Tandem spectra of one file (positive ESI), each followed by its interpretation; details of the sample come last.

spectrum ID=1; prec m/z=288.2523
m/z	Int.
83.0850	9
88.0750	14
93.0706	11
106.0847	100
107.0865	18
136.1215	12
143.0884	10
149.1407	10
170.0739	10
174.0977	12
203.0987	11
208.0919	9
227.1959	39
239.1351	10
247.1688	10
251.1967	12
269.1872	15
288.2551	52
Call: Low-mass fragments fit 88.0750 C4H10NO+, 83.0850 C6H11+. Retention time: 304 s.

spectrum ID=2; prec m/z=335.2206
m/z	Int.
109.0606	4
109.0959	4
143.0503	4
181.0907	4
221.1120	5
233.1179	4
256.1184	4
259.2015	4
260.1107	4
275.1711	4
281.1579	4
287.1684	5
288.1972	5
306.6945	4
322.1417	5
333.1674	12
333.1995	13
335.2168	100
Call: No confident match or formula. Retention time: 305 s.

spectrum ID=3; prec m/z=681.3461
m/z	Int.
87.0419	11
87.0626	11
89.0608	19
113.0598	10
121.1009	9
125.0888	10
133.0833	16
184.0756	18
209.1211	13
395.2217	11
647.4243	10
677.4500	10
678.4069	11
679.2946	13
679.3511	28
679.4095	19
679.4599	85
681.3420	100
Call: Low-mass fragments fit 121.1009 C9H13+, 113.0598 C6H9O2+. Retention time: 306 s.

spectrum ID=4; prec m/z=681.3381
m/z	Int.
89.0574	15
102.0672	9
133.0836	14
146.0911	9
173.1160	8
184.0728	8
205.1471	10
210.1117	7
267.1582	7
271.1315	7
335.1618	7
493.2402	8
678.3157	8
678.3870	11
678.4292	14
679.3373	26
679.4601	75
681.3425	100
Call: Low-mass fragments fit 146.0911 C5H12N3O2+. Retention time: 306 s.

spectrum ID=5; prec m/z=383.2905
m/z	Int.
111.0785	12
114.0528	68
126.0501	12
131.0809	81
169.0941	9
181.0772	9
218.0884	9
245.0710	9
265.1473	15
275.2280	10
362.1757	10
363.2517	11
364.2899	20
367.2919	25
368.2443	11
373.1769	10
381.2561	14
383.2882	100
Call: Tentative composition C21H39N2O4+. Retention time: 307 s.

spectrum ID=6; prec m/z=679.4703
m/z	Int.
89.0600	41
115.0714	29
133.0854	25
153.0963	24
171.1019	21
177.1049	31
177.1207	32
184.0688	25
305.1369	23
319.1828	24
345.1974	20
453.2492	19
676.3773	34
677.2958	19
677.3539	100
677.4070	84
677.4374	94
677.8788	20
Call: Low-mass fragments fit 133.0854 C6H13O3+. Retention time: 308 s.

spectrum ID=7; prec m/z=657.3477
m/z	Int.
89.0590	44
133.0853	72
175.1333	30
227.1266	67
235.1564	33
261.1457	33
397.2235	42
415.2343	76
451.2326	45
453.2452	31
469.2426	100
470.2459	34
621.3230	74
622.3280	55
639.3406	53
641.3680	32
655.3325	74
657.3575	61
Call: Mass differences fit 2 H2O to 621.3230. Low-mass fragments fit 133.0853 C6H13O3+, 89.0590 C4H9O2+. Retention time: 312 s.

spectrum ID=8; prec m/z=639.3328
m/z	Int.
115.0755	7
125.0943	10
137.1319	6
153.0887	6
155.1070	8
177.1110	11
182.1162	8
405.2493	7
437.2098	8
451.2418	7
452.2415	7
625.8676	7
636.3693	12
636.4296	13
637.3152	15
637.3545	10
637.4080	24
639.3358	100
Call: Low-mass fragments fit 137.1319 C10H17+, 115.0755 C6H11O2+. Retention time: 314 s.

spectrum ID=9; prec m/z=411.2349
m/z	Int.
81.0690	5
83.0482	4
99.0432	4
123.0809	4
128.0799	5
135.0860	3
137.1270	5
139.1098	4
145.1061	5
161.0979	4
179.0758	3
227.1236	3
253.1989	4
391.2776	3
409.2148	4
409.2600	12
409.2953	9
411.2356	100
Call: The ion is C20H36NaO7+. Another ion of the same compound would help confirm this. Retention time: 316 s.

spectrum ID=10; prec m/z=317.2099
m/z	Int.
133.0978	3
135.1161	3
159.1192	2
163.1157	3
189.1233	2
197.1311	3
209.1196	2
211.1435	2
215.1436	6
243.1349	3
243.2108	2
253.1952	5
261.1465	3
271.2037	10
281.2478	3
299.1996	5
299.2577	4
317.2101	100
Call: Tentative composition C20H29O3+. Retention time: 318 s.

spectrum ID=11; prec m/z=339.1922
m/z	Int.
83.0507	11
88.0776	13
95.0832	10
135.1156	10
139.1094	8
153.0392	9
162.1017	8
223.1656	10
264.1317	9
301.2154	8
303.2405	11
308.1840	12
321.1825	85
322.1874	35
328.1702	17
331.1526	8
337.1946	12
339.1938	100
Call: Low-mass fragments fit 162.1017 C9H12N3+, 135.1156 C10H15+. Retention time: 319 s.

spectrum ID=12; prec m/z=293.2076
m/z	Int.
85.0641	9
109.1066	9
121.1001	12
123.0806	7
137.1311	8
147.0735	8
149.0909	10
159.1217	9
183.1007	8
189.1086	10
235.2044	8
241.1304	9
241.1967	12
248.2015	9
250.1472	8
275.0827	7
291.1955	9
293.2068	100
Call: Tentative composition C16H30NaO3+. Another ion of the same compound would help confirm this. Retention time: 319 s.

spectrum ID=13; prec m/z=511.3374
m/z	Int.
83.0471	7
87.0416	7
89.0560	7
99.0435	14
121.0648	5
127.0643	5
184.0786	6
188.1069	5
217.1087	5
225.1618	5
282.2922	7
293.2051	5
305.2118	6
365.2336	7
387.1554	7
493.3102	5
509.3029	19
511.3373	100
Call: Tentative composition C30H48NaO5+. A better scan would help confirm this. Retention time: 321 s.

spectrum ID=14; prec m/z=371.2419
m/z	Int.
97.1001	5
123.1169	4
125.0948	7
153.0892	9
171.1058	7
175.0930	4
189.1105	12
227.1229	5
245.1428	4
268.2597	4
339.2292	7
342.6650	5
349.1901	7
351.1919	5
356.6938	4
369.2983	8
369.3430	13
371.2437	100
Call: Low-mass fragments fit 123.1169 C9H15+, 97.1001 C7H13+. Retention time: 322 s.

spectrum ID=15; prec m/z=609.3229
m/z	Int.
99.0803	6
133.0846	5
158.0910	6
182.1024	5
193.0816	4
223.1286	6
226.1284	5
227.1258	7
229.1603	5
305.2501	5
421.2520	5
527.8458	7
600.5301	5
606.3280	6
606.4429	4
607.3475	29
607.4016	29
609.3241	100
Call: Tentative composition C30H50NaO11+. Another ion of the same compound would help confirm this. Retention time: 326 s.

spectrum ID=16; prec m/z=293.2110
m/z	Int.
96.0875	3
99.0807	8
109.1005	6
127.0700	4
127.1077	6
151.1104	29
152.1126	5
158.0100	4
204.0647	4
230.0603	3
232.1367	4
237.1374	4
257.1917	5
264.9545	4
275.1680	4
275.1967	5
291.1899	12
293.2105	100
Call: The ion is C18H29O3+. Retention time: 326 s.

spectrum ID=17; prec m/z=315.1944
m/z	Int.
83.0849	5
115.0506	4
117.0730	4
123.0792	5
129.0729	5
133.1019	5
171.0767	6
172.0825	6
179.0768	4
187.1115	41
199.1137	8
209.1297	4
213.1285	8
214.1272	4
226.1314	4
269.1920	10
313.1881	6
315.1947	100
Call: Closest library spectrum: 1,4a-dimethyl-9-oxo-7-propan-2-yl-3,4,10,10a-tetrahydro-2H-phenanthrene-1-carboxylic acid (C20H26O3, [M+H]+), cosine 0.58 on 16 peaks; too weak to name it. Candidate ion formulas, none certain: C20H27O3+ (score 0.13, explains 22%). Low-mass fragments fit 83.0849 C6H11+. Retention time: 326 s.

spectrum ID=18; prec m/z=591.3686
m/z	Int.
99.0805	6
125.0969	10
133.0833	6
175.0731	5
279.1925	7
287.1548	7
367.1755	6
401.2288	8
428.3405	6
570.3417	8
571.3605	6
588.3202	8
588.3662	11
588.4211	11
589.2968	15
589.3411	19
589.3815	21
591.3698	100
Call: Mass differences fit HF to 571.3605. Low-mass fragments fit 99.0805 C6H11O+. Retention time: 327 s.

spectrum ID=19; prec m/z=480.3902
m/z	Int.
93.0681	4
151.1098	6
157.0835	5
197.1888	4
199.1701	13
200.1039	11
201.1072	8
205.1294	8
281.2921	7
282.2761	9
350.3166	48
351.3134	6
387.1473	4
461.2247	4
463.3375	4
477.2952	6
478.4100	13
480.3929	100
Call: No annotation. Retention time: 329 s.

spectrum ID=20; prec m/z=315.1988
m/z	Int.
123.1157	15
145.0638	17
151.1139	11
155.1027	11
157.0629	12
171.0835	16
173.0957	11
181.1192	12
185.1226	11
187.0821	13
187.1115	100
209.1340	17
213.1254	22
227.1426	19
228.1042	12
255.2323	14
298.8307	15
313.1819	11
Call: Low-mass fragments fit 123.1157 C9H15+. Retention time: 331 s.

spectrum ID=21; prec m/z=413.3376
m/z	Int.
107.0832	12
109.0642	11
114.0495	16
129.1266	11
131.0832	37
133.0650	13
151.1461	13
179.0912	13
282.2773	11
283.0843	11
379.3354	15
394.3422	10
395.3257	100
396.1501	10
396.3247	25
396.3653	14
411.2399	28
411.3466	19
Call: Tentative composition C23H45N2O4+. Retention time: 333 s.

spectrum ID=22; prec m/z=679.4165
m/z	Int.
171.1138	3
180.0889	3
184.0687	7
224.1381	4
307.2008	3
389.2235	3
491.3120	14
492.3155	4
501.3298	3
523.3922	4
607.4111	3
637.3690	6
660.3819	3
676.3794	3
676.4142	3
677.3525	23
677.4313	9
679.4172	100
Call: Tentative composition C39H60NaO8+. A better scan would help confirm this. Retention time: 335 s.

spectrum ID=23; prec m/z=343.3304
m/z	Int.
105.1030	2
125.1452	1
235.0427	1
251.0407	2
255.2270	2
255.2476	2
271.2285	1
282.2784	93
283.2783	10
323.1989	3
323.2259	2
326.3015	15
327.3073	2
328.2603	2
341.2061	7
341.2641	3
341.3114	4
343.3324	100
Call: Candidate ion formulas, none certain: C20H43N2O2+ (score 0.29, explains 23%). Mass differences fit NH3 to 326.3015. Retention time: 338 s.

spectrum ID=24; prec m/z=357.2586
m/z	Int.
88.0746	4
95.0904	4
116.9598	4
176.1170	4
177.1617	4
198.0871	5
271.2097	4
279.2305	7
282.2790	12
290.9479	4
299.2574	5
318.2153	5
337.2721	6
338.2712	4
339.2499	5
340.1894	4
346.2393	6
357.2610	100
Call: Low-mass fragments fit 88.0746 C4H10NO+. Retention time: 340 s.

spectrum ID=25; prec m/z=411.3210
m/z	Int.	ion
80.0514	15
99.0439	10	C5H7O2+
113.0710	23	C5H9N2O+
114.0537	30	C5H8NO2+
131.0804	91	C5H11N2O2+
142.1180	16
183.1147	11
282.2770	48	C18H36NO+
293.1906	14
353.2964	11
371.1631	14
373.2691	11
394.3705	12
395.3277	20
396.3391	16
409.2565	18
409.3219	11
411.3213	100	precursor
Call: Tentative composition C23H43N2O4+. Retention time: 341 s.
